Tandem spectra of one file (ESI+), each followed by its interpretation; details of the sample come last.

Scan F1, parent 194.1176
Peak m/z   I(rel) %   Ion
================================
58.0657    22.5       C3H8N+
107.0491   4.2        C7H7O+ (loss of C4H9NO)
135.0442   68.8       C8H7O2+ (loss of C3H9N)
194.1178   100.0      C11H16NO2+ (precursor)
Call: [M]+ of C11H16NO2; best candidate, uncertain: (4-carboxyphenyl)methyl-trimethylazanium, C[N+](C)(C)Cc1ccc(C(=O)O)cc1. RT = 225 s.
Possible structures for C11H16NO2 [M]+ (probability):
0.58 (4-carboxyphenyl)methyl-trimethylazanium, C[N+](C)(C)Cc1ccc(C(=O)O)cc1
0.06 (3-carboxyphenyl)methyl-trimethylazanium, C[N+](C)(C)Cc1cccc(C(=O)O)c1
0.36 none of these

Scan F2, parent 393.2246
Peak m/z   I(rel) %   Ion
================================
62.8994    1.8
357.2034   2.3
375.2145   27.9       C20H32NaO5+ (loss of H2O)
393.2255   100.0      C20H34NaO6+ (precursor)
Call: [M+Na]+ of C20H34O6; best candidate, uncertain: grayanotoxin III, CC1(O)CC23CC(O)C4(O)C(CC(O)C4(C)C)C(C)(O)C2CCC1C3O. RT = 228 s.
Possible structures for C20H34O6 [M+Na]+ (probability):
0.52 grayanotoxin III, CC1(O)CC23CC(O)C4(O)C(CC(O)C4(C)C)C(C)(O)C2CCC1C3O
0.15 CC1(O)CC23CC1CCC2C(C)(O)C1CC(O)C(C)(C)C1(O)C(O)C3O
0.10 Kalmanol, CC1(O)CC2(O)CC(O)C3(O)C(CC(O)C3(C)C)C(C)(O)C3CCC1C32
0.23 none of these

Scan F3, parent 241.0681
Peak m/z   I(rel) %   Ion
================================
99.1268    4.5
159.0653   34.5       C7H11O4+ (loss of C2H3NaO2)
181.0473   100.0      C7H10NaO4+ (loss of C2H4O2)
241.0686   61.5       C9H14NaO6+ (precursor)
Call: Likely triacetin, CC(=O)OCC(COC(C)=O)OC(C)=O or a close isomer (C9H14O6, [M+Na]+). RT = 229 s.
Possible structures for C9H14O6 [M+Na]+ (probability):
0.50 triacetin, CC(=O)OCC(COC(C)=O)OC(C)=O
0.07 dimethyl 3-acetyloxypentanedioate, COC(=O)CC(CC(=O)OC)OC(C)=O
0.43 none of these

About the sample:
Species: Mus musculus
Mass spectrometer: Q Exactive
Extract: methanol-water (1:1)
Method: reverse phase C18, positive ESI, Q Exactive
Data set: ABX 3D Mouse Plates 1-16
MassIVE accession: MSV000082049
